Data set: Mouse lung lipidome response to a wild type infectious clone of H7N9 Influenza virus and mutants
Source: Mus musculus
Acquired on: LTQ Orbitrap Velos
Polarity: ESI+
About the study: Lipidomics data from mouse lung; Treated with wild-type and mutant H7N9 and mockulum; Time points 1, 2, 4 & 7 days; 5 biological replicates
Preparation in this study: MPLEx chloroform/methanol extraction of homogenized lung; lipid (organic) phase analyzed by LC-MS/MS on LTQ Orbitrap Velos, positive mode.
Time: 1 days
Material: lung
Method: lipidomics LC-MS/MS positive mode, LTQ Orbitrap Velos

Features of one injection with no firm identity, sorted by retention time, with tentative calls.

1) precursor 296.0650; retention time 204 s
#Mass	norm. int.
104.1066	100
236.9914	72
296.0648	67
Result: Tentatively Glycero-3-phosphocholine, C[N+](C)(C)CCOP(=O)([O-])OCC(O)CO (C8H20NO6P, [M+K]+). This scan alone may not settle the call. Estimated probability 0.63.
Candidates for C8H20NO6P [M+K]+, with the chance of each: Glycero-3-phosphocholine, C[N+](C)(C)CCOP(=O)([O-])OCC(O)CO, p=0.63; not listed, p=0.37

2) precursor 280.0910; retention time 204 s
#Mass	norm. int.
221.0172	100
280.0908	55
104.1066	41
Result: Tentatively Glycero-3-phosphocholine, C[N+](C)(C)CCOP(=O)([O-])OCC(O)CO (C8H20NO6P, [M+Na]+). Class: Glycerophospholipids. Estimated probability 0.58.
Candidates for C8H20NO6P [M+Na]+, with the chance of each: Glycero-3-phosphocholine, C[N+](C)(C)CCOP(=O)([O-])OCC(O)CO, p=0.58; beta-glycerylphosphocholine, C[N+](C)(C)CCOP(=O)([O-])OC(CO)CO, p=0.20; not listed, p=0.22

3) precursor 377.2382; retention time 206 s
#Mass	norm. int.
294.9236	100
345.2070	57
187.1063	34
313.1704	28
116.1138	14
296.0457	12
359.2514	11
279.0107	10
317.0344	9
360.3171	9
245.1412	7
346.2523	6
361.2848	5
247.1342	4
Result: Tentative composition C16H33N4O6+. This scan alone may not settle the call. Some main peaks are unassigned, so the spectrum may be mixed.

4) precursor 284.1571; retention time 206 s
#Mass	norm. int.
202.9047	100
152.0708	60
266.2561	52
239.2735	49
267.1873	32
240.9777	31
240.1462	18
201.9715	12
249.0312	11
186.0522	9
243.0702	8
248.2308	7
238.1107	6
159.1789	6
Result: Tentative composition C11H23N3NaO4+. This ion alone may not settle the call. Some main peaks are unassigned, so the spectrum may be mixed.

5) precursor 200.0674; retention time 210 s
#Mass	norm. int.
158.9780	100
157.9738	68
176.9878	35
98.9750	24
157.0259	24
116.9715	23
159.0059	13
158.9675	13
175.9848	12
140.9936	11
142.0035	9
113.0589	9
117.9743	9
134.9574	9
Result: Losses from the precursor: C3H9N to 140.9936.

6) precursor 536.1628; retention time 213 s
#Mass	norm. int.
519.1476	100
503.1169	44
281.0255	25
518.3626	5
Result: Reads as siloxane background ion. This scan alone may not settle the call. Estimated probability 0.93.

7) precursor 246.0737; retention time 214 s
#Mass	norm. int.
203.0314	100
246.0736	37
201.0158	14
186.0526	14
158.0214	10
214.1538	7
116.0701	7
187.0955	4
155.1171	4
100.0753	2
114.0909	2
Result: Losses from the precursor: C2H7N to 201.0158, C2H4O2 to 186.0526. By mass alone: 116.0701 C5H10NO2+.

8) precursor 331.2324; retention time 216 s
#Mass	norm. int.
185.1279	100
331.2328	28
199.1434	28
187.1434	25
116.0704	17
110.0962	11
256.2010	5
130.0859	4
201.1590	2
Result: Formula candidates: C15H31N4O4+ (100% of fragment height). If right, neutral C15H30N4O4, [M+H]+. Under C15H31N4O4+: fragments: 199.1434 C10H19N2O2+, 185.1279 C9H17N2O2+.

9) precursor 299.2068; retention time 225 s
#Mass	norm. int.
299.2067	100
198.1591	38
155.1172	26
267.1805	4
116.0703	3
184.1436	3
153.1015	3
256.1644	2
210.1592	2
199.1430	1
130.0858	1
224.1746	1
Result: Formula candidates: C14H27N4O3+ (97% of fragment height). If right, neutral C14H26N4O3, [M+H]+. Under C14H27N4O3+: main product ions: 198.1591 C10H20N3O+, 155.1172 C8H15N2O+. Losses from the precursor: CH4O to 267.1805.

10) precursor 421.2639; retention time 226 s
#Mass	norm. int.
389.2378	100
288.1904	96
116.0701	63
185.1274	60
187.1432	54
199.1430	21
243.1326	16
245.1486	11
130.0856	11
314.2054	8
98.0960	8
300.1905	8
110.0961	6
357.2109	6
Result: Formula candidates: C18H37N4O7+ (100% of fragment height). Losses from the precursor: CH4O to 389.2378. By mass alone: 116.0701 C5H10NO2+, 110.0961 C7H12N+, 98.0960 C6H12N+.

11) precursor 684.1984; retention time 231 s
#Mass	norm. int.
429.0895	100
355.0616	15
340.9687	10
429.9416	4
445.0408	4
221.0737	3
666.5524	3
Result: Reads as siloxane background ion. This scan alone may not settle the call. Estimated probability 0.93.

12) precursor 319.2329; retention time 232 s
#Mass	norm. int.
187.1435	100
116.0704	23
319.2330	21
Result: Main product ions: 187.1435 C9H19N2O2+, 116.0704 C5H10NO2+. C14H31N4O4+; most likely C14H30N4O4 as [M+H]+. No structure assigned. Estimated probability 0.86.
Candidates for C14H30N4O4 [M+H]+, with the chance of each: COC(=O)NCCCNCCCCNCCCNC(=O)OC (in silico), p=0.20; not listed, p=0.80

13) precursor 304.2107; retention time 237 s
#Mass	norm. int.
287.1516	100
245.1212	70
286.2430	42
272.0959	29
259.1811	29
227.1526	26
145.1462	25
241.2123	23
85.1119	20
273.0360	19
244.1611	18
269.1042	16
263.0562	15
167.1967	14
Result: The ion is C15H30NO5+. This scan alone may not settle the call. Some main peaks are unassigned, so the spectrum may be mixed.

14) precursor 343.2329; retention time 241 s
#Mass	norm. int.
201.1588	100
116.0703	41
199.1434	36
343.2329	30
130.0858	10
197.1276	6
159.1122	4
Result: Formula candidates: C16H31N4O4+ (100% of fragment height). By mass alone: 130.0858 C6H12NO2+, 116.0703 C5H10NO2+.

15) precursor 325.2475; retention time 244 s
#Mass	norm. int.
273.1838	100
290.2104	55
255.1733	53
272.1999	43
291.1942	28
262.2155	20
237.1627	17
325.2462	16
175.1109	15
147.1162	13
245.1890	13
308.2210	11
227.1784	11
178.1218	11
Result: Formula candidates: C18H33N2O3+ (66% of fragment height). Losses from the precursor: NH3 to 308.2210, H2O + NH3 to 290.2104. By mass alone: 147.1162 C11H15+.

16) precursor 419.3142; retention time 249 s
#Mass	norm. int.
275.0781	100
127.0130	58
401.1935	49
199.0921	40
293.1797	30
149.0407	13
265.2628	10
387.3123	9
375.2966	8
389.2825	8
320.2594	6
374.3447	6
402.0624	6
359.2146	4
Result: Tentative composition C26H43O4+. This scan alone may not settle the call. Some main peaks are unassigned, so the spectrum may be mixed.

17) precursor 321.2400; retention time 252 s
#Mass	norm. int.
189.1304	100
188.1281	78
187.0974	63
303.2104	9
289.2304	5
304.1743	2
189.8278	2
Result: Tentative composition C20H33O3+. This scan alone may not settle the call. Some main peaks are unassigned, so the spectrum may be mixed.

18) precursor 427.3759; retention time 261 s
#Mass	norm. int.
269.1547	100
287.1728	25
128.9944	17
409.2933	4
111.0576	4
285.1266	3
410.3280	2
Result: The ion is C26H51O4+. This scan alone may not settle the call. Some main peaks are unassigned, so the spectrum may be mixed.

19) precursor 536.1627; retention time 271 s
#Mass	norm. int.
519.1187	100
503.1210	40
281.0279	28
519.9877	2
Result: Reads as siloxane background ion. This scan alone may not settle the call. Estimated probability 0.93.

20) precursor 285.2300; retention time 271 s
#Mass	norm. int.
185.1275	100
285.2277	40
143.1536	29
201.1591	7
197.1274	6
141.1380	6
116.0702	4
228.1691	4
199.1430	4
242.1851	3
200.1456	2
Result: By mass alone: 143.1536 C8H19N2+, 141.1380 C8H17N2+.

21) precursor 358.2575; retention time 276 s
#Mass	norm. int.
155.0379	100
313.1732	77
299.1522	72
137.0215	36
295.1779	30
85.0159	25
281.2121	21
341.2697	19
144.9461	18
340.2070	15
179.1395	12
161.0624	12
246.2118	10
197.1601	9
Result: Tentative composition C19H36NO5+. This scan alone may not settle the call. Some main peaks are unassigned, so the spectrum may be mixed.

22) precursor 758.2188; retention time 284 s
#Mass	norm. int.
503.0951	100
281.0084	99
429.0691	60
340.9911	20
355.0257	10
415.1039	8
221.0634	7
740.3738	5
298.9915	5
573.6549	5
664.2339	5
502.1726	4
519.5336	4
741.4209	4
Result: Reads as siloxane background ion. This scan alone may not settle the call. Estimated probability 0.93.

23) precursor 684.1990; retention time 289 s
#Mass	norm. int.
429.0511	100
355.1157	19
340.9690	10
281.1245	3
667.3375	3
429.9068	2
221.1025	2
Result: Reads as siloxane background ion. This scan alone may not settle the call. Estimated probability 0.93.

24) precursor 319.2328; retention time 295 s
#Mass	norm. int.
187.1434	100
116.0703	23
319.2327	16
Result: Peaks explained: 187.1434 C9H19N2O2+, 116.0703 C5H10NO2+. C14H31N4O4+; most likely C14H30N4O4 as [M+H]+. No structure assigned. Estimated probability 0.86.
Candidates for C14H30N4O4 [M+H]+, with the chance of each: COC(=O)NCCCNCCCCNCCCNC(=O)OC (in silico), p=0.20; not listed, p=0.80

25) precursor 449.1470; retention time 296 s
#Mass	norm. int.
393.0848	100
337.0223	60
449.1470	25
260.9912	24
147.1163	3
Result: Tentative composition C19H31O8P2+. This scan alone may not settle the call. Estimated probability 0.69.
Candidates for C19H30O8P2 [M+H]+, with the chance of each: CC(C)(C)c1ccc(OP2(=O)OCC3(COP(=O)(O)OC3)CO2)c(C(C)(C)C)c1, p=0.32; not listed, p=0.68

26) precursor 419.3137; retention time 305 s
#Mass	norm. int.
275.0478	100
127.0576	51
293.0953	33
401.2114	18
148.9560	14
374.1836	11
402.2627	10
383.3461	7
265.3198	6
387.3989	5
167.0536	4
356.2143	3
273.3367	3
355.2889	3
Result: Tentative composition C26H43O4+. This scan alone may not settle the call. Some main peaks are unassigned, so the spectrum may be mixed.

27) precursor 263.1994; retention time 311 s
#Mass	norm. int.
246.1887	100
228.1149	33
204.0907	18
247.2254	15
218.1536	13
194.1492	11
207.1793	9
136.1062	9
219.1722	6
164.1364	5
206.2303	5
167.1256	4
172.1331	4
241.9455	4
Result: The ion is C17H27O2+. This scan alone may not settle the call. Some main peaks are unassigned, so the spectrum may be mixed.

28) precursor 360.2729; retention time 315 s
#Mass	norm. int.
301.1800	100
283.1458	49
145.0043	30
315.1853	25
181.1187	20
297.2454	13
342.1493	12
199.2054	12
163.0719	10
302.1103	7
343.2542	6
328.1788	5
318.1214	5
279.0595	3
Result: Tentative composition C19H38NO5+. This scan alone may not settle the call. Some main peaks are unassigned, so the spectrum may be mixed.

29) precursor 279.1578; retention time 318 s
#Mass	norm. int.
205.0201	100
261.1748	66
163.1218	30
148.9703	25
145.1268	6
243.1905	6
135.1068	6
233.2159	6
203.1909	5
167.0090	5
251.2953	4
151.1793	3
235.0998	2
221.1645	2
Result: The ion is C16H23O4+. This scan alone may not settle the call. Some main peaks are unassigned, so the spectrum may be mixed.
